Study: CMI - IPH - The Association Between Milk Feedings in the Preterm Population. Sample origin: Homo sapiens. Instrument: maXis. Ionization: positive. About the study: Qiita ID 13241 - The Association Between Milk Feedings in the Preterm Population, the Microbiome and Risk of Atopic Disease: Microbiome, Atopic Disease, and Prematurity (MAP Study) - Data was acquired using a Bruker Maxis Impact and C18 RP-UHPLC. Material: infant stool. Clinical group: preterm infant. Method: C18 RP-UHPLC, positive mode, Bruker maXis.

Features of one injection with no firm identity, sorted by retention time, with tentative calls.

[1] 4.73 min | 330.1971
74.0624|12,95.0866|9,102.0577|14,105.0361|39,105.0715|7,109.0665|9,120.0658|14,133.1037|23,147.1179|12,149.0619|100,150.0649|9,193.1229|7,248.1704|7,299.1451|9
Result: Low-mass fragments fit 147.1179 C11H15+, 120.0658 C4H10NO3+, 95.0866 C7H11+. No formula scored well. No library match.

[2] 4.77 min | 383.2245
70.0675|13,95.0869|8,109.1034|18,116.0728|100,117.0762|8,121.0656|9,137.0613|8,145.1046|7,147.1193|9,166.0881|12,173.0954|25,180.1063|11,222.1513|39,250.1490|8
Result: Low-mass fragments fit 121.0656 C8H9O+. No formula scored well. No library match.

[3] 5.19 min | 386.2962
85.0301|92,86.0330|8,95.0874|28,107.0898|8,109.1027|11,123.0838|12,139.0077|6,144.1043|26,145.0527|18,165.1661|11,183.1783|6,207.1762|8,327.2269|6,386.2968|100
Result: No formula scored well. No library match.

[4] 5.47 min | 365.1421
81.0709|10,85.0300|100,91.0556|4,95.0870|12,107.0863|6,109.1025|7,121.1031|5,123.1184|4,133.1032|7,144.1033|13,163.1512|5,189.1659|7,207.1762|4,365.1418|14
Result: Low-mass fragments fit 144.1033 C7H14NO2+, 107.0863 C8H11+, 81.0709 C6H9+. No formula scored well. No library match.

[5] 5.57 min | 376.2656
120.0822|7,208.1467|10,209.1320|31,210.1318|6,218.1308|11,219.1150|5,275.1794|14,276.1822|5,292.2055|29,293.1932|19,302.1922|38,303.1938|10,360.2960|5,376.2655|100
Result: Tentative formulas, best first: C26H34NO+ (35% of fragment height). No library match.

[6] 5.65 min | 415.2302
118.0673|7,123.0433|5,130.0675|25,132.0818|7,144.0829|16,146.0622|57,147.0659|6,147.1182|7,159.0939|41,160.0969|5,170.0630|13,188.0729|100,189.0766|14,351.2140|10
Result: Low-mass fragments fit 147.1182 C11H15+, 132.0818 C9H10N+. No formula scored well. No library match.

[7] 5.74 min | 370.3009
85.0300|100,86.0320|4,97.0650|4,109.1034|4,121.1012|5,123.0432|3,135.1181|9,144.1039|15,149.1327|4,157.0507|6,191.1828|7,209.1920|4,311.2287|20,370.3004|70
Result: Neutral losses: C3H9N to 311.2287. Low-mass fragments fit 135.1181 C10H15+. No formula scored well. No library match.

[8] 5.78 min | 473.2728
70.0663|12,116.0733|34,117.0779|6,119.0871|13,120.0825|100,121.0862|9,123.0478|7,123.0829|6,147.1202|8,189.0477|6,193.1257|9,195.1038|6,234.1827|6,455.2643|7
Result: Low-mass fragments fit 70.0663 C4H8N+. No formula scored well. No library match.

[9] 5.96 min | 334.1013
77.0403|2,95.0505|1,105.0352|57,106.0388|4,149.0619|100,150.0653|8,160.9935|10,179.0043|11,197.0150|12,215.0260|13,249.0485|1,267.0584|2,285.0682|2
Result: Tentative formulas, best first: C16H17FN3O2S+ (89% of fragment height). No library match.

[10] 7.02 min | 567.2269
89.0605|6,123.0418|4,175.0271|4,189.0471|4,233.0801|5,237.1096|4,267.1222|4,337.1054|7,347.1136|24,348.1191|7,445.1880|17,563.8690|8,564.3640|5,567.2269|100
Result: Low-mass fragments fit 89.0605 C4H9O2+. No formula scored well. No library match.

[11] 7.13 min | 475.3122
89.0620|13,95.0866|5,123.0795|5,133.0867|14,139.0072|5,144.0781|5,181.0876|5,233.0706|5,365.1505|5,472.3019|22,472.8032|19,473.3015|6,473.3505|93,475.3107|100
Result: Low-mass fragments fit 133.0867 C6H13O3+, 95.0866 C7H11+. No formula scored well. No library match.

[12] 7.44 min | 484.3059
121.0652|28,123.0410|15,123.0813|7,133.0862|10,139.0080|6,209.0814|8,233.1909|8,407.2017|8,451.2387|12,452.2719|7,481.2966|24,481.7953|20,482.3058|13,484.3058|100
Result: Low-mass fragments fit 123.0813 C8H11O+. No formula scored well. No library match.

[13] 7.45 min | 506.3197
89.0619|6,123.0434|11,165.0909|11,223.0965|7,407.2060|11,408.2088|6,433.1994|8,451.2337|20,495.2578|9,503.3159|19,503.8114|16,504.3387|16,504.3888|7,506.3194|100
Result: No formula scored well. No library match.

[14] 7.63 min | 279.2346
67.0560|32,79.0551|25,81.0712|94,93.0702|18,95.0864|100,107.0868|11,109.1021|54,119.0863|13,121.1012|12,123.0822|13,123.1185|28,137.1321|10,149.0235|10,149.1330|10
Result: Low-mass fragments fit 119.0863 C9H11+, 109.1021 C8H13+, 107.0868 C8H11+, 95.0864 C7H11+, 79.0551 C6H7+. No formula scored well. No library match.

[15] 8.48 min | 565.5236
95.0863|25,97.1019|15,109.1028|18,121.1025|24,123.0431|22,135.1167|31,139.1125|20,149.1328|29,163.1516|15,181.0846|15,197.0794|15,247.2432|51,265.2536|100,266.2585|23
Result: The ion is C36H69O4+. This scan alone may not settle the call. Estimated probability 0.97.
Fragment ions: 95.0863 C7H11+; 97.1019 C7H13+; 121.1025 C9H13+; 135.1167 C10H15+; 139.1125 C9H15O+; 149.1328 C11H17+; 247.2432 C18H31+; 265.2536 C18H33O+

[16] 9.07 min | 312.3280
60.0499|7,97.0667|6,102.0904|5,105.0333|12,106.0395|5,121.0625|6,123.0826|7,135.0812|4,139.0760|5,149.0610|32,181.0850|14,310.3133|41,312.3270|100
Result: Ion formula probably C20H42NO+. This scan alone may not settle the call.

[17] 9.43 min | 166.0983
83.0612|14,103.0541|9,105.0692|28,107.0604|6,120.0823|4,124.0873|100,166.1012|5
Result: Ion formula probably C8H12N3O+. Estimated probability 0.63.
Fragment ions: 83.0612 C4H7N2+ (C4H5NO lost); 107.0604 C6H7N2+ (C2H5NO lost); 124.0873 C6H10N3+ (C2H2O lost)

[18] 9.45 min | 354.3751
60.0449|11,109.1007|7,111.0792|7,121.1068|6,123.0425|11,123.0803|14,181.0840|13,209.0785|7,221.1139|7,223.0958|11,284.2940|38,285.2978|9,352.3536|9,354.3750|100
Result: The ion is C23H48NO+. This scan alone may not settle the call.

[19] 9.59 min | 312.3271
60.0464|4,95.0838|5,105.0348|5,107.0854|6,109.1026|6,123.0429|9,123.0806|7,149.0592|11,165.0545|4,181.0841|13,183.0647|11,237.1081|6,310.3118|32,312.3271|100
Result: Ion formula probably C20H42NO+.

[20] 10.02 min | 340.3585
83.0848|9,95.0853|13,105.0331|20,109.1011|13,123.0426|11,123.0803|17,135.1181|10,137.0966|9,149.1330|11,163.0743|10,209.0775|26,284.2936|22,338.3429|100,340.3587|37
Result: C22H46NO+; most likely C22H45NO as [M+H]+. No structure assigned.

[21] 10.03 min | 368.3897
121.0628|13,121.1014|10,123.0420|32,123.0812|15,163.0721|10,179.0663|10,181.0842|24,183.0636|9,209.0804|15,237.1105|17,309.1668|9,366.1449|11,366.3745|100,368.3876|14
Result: Low-mass fragments fit 123.0812 C8H11O+, 121.1014 C9H13+. No formula scored well. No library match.

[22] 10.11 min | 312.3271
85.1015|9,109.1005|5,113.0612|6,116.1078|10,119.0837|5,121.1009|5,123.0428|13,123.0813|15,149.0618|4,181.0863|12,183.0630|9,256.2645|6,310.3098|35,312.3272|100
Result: Ion formula probably C20H42NO+. This scan alone may not settle the call.

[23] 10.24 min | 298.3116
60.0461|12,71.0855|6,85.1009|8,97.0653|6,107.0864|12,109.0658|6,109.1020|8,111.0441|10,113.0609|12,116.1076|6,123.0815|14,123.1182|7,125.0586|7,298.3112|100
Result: Ion formula probably C19H40NO+. This scan alone may not settle the call.

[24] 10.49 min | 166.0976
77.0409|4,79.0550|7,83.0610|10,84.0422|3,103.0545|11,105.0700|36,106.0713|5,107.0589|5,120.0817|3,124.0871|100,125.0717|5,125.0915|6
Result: Ion formula probably C8H12N3O+. Estimated probability 0.63.
Fragment ions: 79.0550 C6H7+ (C2H5N3O lost); 83.0610 C4H7N2+ (C4H5NO lost); 124.0871 C6H10N3+ (C2H2O lost); 125.0717 C6H9N2O+ (C2H3N lost)

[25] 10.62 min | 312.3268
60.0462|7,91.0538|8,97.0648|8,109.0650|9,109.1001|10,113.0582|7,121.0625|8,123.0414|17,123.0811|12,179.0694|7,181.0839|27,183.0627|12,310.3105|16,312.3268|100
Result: Ion formula probably C20H42NO+.

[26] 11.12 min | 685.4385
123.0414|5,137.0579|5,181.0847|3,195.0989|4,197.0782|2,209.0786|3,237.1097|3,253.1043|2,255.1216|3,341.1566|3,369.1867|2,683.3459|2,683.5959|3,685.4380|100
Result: Ion formula probably C42H63NaO4P+. This ion alone may not settle the call.

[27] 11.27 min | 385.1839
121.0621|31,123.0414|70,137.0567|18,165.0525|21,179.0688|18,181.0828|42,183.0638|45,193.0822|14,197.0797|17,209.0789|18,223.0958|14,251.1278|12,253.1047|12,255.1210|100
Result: Ion formula probably C17H30NaO8+. Estimated probability 0.60.
Fragment ions: 121.0621 C6H10NaO+; 123.0414 C5H8NaO2+; 137.0567 C6H10NaO2+; 165.0525 C7H10NaO3+; 179.0688 C8H12NaO3+; 181.0828 C8H14NaO3+; 183.0638 C7H12NaO4+; 197.0797 C8H14NaO4+ (C9H16O4 lost); 209.0789 C9H14NaO4+ (C8H16O4 lost); 223.0958 C10H16NaO4+ (C7H14O4 lost); 251.1278 C14H19O4+ (C3H11NaO4 lost); 253.1047 C11H18NaO5+ (C6H12O3 lost); 255.1210 C11H20NaO5+ (C6H10O3 lost)

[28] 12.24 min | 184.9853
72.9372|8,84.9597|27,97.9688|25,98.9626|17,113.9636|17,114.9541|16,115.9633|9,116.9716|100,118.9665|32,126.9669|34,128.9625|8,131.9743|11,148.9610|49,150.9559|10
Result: Reads as inorganic or metal-containing ion. Estimated probability 0.80.

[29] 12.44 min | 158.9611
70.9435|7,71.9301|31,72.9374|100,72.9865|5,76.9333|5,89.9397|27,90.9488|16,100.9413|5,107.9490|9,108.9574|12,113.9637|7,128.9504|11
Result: Reads as inorganic or metal-containing ion. Estimated probability 0.80.
